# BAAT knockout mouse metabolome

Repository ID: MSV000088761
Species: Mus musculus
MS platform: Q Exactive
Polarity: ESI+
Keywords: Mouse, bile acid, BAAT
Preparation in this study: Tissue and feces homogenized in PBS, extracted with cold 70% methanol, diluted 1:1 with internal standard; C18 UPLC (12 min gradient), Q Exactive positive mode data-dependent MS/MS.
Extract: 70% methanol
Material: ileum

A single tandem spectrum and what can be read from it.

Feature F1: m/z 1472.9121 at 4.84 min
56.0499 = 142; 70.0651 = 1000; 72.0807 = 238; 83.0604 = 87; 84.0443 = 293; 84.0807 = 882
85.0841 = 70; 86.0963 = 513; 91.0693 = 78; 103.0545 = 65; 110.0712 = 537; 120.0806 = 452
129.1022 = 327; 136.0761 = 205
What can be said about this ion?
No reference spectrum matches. No formula scored well. By mass alone: 136.0761 C8H10NO+, 129.1022 C6H13N2O+, 120.0806 C8H10N+, 110.0712 C5H8N3+, 103.0545 C8H7+, 86.0963 C5H12N+, 84.0807 C5H10N+, 84.0443 C4H6NO+, 83.0604 C4H7N2+, 72.0807 C4H10N+, 70.0651 C4H8N+, 56.0499 C3H6N+.
